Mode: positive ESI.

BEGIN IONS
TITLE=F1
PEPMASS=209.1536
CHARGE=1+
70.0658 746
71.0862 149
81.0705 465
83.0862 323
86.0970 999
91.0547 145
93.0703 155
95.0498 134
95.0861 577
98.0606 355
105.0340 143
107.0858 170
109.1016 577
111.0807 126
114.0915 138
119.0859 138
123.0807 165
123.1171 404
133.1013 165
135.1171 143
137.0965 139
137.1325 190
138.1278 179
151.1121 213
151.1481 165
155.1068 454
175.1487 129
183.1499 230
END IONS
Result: Small ions: 155.1068 C9H15O2+, 151.1481 C11H19+, 151.1121 C10H15O+, 138.1278 C9H16N+, 137.1325 C10H17+, 137.0965 C9H13O+, 135.1171 C10H15+, 133.1013 C10H13+, 123.1171 C9H15+, 123.0807 C8H11O+, 119.0859 C9H11+, 111.0807 C7H11O+, 109.1016 C8H13+, 107.0858 C8H11+, 95.0861 C7H11+, 95.0498 C6H7O+, 93.0703 C7H9+, 91.0547 C7H7+, 86.0970 C5H12N+, 83.0862 C6H11+, 81.0705 C6H9+, 71.0862 C5H11+. Possible markers: 86.0970 (leucine or isoleucine immonium). No formula scored well. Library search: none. Retention 686 s.

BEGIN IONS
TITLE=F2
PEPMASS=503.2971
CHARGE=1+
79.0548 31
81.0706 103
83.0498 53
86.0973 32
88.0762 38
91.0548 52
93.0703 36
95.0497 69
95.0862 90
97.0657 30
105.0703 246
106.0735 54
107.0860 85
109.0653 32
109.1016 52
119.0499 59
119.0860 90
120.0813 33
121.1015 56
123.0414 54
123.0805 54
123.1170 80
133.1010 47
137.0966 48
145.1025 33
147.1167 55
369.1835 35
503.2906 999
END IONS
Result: Small ions: 147.1167 C11H15+, 137.0966 C9H13O+, 123.1170 C9H15+, 123.0805 C8H11O+, 121.1015 C9H13+, 120.0813 C8H10N+, 119.0860 C9H11+, 109.1016 C8H13+, 109.0653 C7H9O+, 107.0860 C8H11+, 105.0703 C8H9+, 95.0862 C7H11+, 95.0497 C6H7O+, 93.0703 C7H9+, 91.0548 C7H7+, 88.0762 C4H10NO+, 83.0498 C5H7O+, 81.0706 C6H9+, 79.0548 C6H7+. Possible markers: 91.0548 (benzyl or tropylium). Ranked ion formulas (unconfirmed): C24H43N2O9+, score 0.09. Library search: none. Retention 689 s.

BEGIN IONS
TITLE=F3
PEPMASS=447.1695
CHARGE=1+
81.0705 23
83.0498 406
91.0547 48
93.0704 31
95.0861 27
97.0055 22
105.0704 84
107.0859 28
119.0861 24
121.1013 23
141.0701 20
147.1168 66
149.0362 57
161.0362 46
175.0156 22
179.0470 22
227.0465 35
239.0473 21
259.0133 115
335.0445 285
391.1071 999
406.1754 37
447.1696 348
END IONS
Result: Neutral losses: C4H8 to 391.1071. Small ions: 147.1168 C11H15+, 105.0704 C8H9+, 83.0498 C5H7O+. Ranked ion formulas (unconfirmed): C20H33O7P2+, score 0.29. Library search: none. Retention 677 s.

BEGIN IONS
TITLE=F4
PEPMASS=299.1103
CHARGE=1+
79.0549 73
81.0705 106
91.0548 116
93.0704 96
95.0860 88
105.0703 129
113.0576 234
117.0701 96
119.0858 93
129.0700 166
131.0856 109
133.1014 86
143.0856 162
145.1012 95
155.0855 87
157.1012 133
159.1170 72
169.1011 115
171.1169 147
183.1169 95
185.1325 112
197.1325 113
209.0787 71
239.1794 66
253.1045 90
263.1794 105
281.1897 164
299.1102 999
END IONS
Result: Best ion formula, uncertain: C12H20NaO7+. This scan alone may not settle the call. Estimated probability 0.81. Retention 689 s.
Annotated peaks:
m/z 79.0549 C6H7+
m/z 81.0705 C6H9+
m/z 91.0548 C7H7+
m/z 93.0704 C7H9+
m/z 95.0860 C7H11+
m/z 105.0703 C8H9+
m/z 113.0576 C4H10NaO2+
m/z 117.0701 C9H9+
m/z 119.0858 C9H11+
m/z 129.0700 C10H9+
m/z 131.0856 C10H11+
m/z 133.1014 C10H13+
m/z 143.0856 C11H11+
m/z 145.1012 C11H13+
m/z 155.0855 C12H11+
m/z 157.1012 C12H13+
m/z 209.0787 C9H14NaO4+
m/z 253.1045 C11H18NaO5+
m/z 299.1102 C12H20NaO7+ precursor

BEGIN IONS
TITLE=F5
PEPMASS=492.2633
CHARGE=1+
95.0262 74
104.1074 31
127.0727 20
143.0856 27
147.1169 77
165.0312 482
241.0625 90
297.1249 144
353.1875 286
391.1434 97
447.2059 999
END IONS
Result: Neutral losses: C2H7N to 447.2059. Small ions: 147.1169 C11H15+. No formula scored well. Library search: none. Retention 693 s.

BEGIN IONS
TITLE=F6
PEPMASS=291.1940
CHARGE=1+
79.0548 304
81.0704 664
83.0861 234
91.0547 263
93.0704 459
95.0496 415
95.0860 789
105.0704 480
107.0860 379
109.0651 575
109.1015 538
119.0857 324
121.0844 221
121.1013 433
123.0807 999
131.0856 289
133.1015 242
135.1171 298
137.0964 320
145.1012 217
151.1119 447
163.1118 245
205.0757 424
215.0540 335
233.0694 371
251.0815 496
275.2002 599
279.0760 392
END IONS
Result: Small ions: 163.1118 C11H15O+, 151.1119 C10H15O+, 145.1012 C11H13+, 137.0964 C9H13O+, 135.1171 C10H15+, 133.1015 C10H13+, 131.0856 C10H11+, 123.0807 C8H11O+, 121.1013 C9H13+, 119.0857 C9H11+, 109.1015 C8H13+, 109.0651 C7H9O+, 107.0860 C8H11+, 105.0704 C8H9+, 95.0860 C7H11+, 95.0496 C6H7O+, 93.0704 C7H9+, 91.0547 C7H7+, 83.0861 C6H11+, 81.0704 C6H9+, 79.0548 C6H7+. Possible markers: 91.0547 (benzyl or tropylium). No formula scored well. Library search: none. Retention 680 s.

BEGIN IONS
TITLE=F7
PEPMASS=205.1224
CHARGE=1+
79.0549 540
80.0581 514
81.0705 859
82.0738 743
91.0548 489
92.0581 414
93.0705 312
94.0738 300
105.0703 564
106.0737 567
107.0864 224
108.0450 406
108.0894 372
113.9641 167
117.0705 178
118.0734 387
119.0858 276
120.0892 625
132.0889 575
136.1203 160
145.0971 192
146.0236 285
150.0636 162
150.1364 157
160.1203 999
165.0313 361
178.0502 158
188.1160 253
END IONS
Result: Best ion formula, uncertain: C13H17O2+. Much of the strong signal is not assigned to this ion. Retention 692 s.

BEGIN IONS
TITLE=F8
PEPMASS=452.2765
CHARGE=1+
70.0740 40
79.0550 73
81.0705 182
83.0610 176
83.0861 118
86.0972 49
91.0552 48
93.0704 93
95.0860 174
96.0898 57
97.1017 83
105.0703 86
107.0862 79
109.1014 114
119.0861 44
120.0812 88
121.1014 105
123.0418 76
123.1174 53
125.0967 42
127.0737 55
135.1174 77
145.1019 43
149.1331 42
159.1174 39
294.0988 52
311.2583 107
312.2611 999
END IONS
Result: Best ion formula, uncertain: C21H43NO7P+. This scan alone may not settle the call. Retention 693 s.

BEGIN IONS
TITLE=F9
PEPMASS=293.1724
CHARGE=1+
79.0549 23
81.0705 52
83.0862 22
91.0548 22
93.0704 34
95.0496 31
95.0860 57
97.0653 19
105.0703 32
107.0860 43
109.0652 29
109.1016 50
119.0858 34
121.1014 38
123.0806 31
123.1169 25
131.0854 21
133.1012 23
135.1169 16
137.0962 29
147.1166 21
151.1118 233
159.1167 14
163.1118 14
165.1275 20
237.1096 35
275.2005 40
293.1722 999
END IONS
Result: Ion C15H26NaO4+, likely [M+Na]+ of C15H26O4; structure open. Estimated probability 0.73. Retention 691 s.
Annotated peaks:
m/z 79.0549 C6H7+
m/z 81.0705 C6H9+
m/z 83.0862 C6H11+
m/z 91.0548 C7H7+
m/z 93.0704 C7H9+
m/z 95.0496 C6H7O+
m/z 95.0860 C7H11+
m/z 97.0653 C6H9O+
m/z 105.0703 C8H9+
m/z 107.0860 C8H11+
m/z 109.0652 C7H9O+
m/z 109.1016 C8H13+
m/z 119.0858 C9H11+
m/z 121.1014 C9H13+
m/z 123.0806 C8H11O+
m/z 123.1169 C9H15+
m/z 131.0854 C10H11+
m/z 133.1012 C10H13+
m/z 135.1169 C10H15+
m/z 137.0962 C9H13O+
m/z 147.1166 C11H15+
m/z 151.1118 C10H15O+
m/z 159.1167 C12H15+
m/z 163.1118 C11H15O+
m/z 165.1275 C11H17O+
m/z 237.1096 C11H18NaO4+
m/z 293.1722 C15H26NaO4+ precursor

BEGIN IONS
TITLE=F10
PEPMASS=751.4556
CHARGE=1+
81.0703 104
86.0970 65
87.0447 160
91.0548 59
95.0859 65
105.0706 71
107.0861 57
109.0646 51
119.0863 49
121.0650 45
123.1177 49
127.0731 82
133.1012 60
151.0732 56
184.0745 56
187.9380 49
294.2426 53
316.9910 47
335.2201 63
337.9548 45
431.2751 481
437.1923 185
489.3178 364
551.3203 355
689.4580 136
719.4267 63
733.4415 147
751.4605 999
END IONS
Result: Small ions: 133.1012 C10H13+, 121.0650 C8H9O+, 119.0863 C9H11+, 109.0646 C7H9O+, 107.0861 C8H11+, 105.0706 C8H9+, 95.0859 C7H11+, 91.0548 C7H7+, 87.0447 C4H7O2+, 86.0970 C5H12N+, 81.0703 C6H9+. No formula scored well. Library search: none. Retention 683 s.

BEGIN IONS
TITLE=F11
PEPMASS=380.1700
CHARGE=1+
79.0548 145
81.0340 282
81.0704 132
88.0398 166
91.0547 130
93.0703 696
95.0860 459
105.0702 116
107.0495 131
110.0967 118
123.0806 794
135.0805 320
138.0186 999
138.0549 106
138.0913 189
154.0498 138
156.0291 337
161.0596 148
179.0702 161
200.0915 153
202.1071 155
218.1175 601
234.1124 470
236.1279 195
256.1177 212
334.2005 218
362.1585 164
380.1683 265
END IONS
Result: Ion C19H26NO7+, likely [M+H]+ of C19H25NO7; structure open. Estimated probability 0.76. Retention 682 s.
Annotated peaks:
m/z 79.0548 C6H7+
m/z 81.0340 C5H5O+
m/z 81.0704 C6H9+
m/z 88.0398 C3H6NO2+
m/z 91.0547 C7H7+
m/z 93.0703 C7H9+
m/z 95.0860 C7H11+
m/z 105.0702 C8H9+
m/z 107.0495 C7H7O+
m/z 110.0967 C7H12N+
m/z 123.0806 C8H11O+
m/z 135.0805 C9H11O+
m/z 138.0186 C6H4NO3+
m/z 138.0549 C7H8NO2+
m/z 138.0913 C8H12NO+
m/z 154.0498 C7H8NO3+
m/z 156.0291 C6H6NO4+
m/z 161.0596 C10H9O2+
m/z 179.0702 C10H11O3+
m/z 200.0915 C9H14NO4+
m/z 202.1071 C9H16NO4+
m/z 218.1175 C13H16NO2+
m/z 234.1124 C13H16NO3+
m/z 236.1279 C13H18NO3+
m/z 256.1177 C12H18NO5+
m/z 380.1683 C19H26NO7+ precursor

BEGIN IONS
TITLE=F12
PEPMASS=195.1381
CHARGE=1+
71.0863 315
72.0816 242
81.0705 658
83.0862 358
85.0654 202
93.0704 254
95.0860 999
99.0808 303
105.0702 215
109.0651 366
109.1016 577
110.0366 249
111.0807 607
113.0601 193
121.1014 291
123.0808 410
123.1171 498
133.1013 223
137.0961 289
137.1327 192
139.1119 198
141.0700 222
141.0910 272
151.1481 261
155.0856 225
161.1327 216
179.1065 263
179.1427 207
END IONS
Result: Neutral losses: CO2 to 151.1481. Small ions: 161.1327 C12H17+, 151.1481 C11H19+, 141.0910 C8H13O2+, 139.1119 C9H15O+, 137.1327 C10H17+, 137.0961 C9H13O+, 133.1013 C10H13+, 123.1171 C9H15+, 123.0808 C8H11O+, 121.1014 C9H13+, 113.0601 C6H9O2+, 111.0807 C7H11O+, 109.1016 C8H13+, 109.0651 C7H9O+, 105.0702 C8H9+, 99.0808 C6H11O+, 95.0860 C7H11+, 93.0704 C7H9+, 85.0654 C5H9O+, 83.0862 C6H11+, 81.0705 C6H9+. No formula scored well. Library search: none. Retention 691 s.

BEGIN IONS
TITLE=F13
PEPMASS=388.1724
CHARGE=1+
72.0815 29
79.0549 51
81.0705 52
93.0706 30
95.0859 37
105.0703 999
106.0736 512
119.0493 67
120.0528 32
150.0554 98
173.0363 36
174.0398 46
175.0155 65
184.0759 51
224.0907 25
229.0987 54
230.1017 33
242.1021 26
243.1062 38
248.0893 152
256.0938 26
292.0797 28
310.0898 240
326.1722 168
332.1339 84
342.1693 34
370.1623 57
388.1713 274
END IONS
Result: Ion C19H27NNaO6+, likely [M+Na]+ of C19H27NO6; structure open. This scan alone may not settle the call. Estimated probability 0.82. Retention 676 s.
Annotated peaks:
m/z 79.0549 C6H7+
m/z 81.0705 C6H9+
m/z 105.0703 C8H9+
m/z 119.0493 C8H7O+
m/z 150.0554 C8H8NO2+
m/z 174.0398 C6H8NO5+
m/z 184.0759 C12H10NO+
m/z 248.0893 C11H15NNaO4+
m/z 326.1722 C17H26O6+•
m/z 370.1623 C19H25NNaO5+
m/z 388.1713 C19H27NNaO6+ precursor
Structure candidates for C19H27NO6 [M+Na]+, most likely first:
0.36 Harzianic acid, CCCC=CC=CC(O)=C1C(=O)C(CC(O)(C(=O)O)C(C)C)N(C)C1=O
0.64 not listed

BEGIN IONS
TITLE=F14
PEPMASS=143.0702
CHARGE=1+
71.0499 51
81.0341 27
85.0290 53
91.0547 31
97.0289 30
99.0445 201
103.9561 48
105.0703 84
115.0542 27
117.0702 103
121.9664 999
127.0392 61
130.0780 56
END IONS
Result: Ion formula C7H11O3+; adduct and structure open. Much of the strong signal is not assigned to this ion. Retention 682 s.

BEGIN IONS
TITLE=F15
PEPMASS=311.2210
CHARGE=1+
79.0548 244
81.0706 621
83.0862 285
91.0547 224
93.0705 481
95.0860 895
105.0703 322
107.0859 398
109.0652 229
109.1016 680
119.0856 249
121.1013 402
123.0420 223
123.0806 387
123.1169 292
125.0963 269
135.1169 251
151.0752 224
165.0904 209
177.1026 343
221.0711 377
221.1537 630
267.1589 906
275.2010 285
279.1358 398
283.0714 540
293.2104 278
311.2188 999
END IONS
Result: Neutral losses: H2O to 293.2104, 2 H2O to 275.2010. Small ions: 135.1169 C10H15+, 125.0963 C8H13O+, 123.1169 C9H15+, 123.0806 C8H11O+, 121.1013 C9H13+, 119.0856 C9H11+, 109.1016 C8H13+, 109.0652 C7H9O+, 107.0859 C8H11+, 105.0703 C8H9+, 95.0860 C7H11+, 93.0705 C7H9+, 91.0547 C7H7+, 83.0862 C6H11+, 81.0706 C6H9+, 79.0548 C6H7+. Possible markers: 91.0547 (benzyl or tropylium). No formula scored well. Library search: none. Retention 676 s.

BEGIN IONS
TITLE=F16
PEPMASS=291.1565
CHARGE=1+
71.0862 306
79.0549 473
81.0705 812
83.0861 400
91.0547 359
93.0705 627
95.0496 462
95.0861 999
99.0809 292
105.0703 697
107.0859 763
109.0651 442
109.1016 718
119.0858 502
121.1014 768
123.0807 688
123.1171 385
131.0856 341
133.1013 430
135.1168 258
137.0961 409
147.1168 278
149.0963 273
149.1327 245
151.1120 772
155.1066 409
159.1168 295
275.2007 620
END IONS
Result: Ion C15H24NaO4+, likely [M+Na]+ of C15H24O4; structure open. This scan alone may not settle the call. Estimated probability 0.83. Retention 686 s.
Annotated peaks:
m/z 71.0862 C5H11+
m/z 79.0549 C6H7+
m/z 81.0705 C6H9+
m/z 83.0861 C6H11+
m/z 91.0547 C7H7+
m/z 93.0705 C7H9+
m/z 95.0496 C6H7O+
m/z 95.0861 C7H11+
m/z 99.0809 C6H11O+
m/z 105.0703 C8H9+
m/z 107.0859 C8H11+
m/z 109.0651 C7H9O+
m/z 109.1016 C8H13+
m/z 119.0858 C9H11+
m/z 121.1014 C9H13+
m/z 123.0807 C8H11O+
m/z 123.1171 C9H15+
m/z 131.0856 C10H11+
m/z 133.1013 C10H13+
m/z 135.1168 C10H15+
m/z 137.0961 C9H13O+
m/z 147.1168 C11H15+
m/z 149.0963 C10H13O+
m/z 149.1327 C11H17+
m/z 151.1120 C10H15O+
m/z 155.1066 C9H15O2+
m/z 159.1168 C12H15+

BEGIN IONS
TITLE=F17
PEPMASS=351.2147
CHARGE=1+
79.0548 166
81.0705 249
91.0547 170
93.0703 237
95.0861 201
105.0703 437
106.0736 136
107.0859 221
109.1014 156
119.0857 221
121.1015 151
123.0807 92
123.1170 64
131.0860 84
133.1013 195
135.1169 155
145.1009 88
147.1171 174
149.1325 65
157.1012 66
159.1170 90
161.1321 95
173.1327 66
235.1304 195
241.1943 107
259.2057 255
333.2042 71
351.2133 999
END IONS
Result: Ion C18H32NaO5+, likely [M+Na]+ of C18H32O5; structure open. This scan alone may not settle the call. Estimated probability 0.74. Retention 675 s.
Annotated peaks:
m/z 79.0548 C6H7+
m/z 81.0705 C6H9+
m/z 91.0547 C7H7+
m/z 93.0703 C7H9+
m/z 95.0861 C7H11+
m/z 105.0703 C8H9+
m/z 107.0859 C8H11+
m/z 109.1014 C8H13+
m/z 119.0857 C9H11+
m/z 121.1015 C9H13+
m/z 123.0807 C8H11O+
m/z 123.1170 C9H15+
m/z 131.0860 C10H11+
m/z 133.1013 C10H13+
m/z 135.1169 C10H15+
m/z 145.1009 C11H13+
m/z 147.1171 C11H15+
m/z 149.1325 C11H17+
m/z 157.1012 C12H13+
m/z 159.1170 C12H15+
m/z 161.1321 C12H17+
m/z 173.1327 C13H17+
m/z 235.1304 C12H20NaO3+
m/z 259.2057 C18H27O+
m/z 333.2042 C18H30NaO4+
m/z 351.2133 C18H32NaO5+ precursor

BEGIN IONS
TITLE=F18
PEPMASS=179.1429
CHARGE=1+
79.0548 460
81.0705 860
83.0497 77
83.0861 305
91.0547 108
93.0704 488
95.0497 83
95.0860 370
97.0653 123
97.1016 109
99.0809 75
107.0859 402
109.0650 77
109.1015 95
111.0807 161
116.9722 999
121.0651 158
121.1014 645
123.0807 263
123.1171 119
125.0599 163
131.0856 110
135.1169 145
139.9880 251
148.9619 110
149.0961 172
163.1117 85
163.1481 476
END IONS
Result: Ion formula C12H19O+; adduct and structure open. Estimated probability 1.00. Retention 680 s.
Annotated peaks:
m/z 79.0548 C6H7+
m/z 81.0705 C6H9+
m/z 83.0497 C5H7O+
m/z 83.0861 C6H11+
m/z 91.0547 C7H7+
m/z 93.0704 C7H9+
m/z 95.0497 C6H7O+
m/z 95.0860 C7H11+
m/z 97.0653 C6H9O+
m/z 97.1016 C7H13+
m/z 99.0809 C6H11O+
m/z 107.0859 C8H11+
m/z 109.0650 C7H9O+
m/z 109.1015 C8H13+
m/z 111.0807 C7H11O+
m/z 121.0651 C8H9O+
m/z 121.1014 C9H13+
m/z 123.0807 C8H11O+
m/z 123.1171 C9H15+
m/z 131.0856 C10H11+
m/z 135.1169 C10H15+
m/z 149.0961 C10H13O+
m/z 163.1117 C11H15O+

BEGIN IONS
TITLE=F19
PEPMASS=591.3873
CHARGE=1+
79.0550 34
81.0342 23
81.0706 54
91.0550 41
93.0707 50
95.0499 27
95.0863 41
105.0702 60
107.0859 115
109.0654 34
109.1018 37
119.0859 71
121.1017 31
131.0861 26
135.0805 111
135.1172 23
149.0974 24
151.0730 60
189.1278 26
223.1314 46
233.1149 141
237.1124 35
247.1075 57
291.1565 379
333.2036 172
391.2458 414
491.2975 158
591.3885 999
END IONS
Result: Small ions: 135.1172 C10H15+, 135.0805 C9H11O+, 131.0861 C10H11+, 121.1017 C9H13+, 119.0859 C9H11+, 109.1018 C8H13+, 109.0654 C7H9O+, 107.0859 C8H11+, 105.0702 C8H9+, 95.0499 C6H7O+, 81.0706 C6H9+, 81.0342 C5H5O+. No formula scored well. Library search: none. Retention 673 s.

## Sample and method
Source given for the study: Streptomyces
MS platform: Q Exactive
Study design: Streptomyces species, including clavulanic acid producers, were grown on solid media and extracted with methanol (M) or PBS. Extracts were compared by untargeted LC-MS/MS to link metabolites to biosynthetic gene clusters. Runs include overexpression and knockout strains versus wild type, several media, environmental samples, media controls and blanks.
Extract: methanol
Study: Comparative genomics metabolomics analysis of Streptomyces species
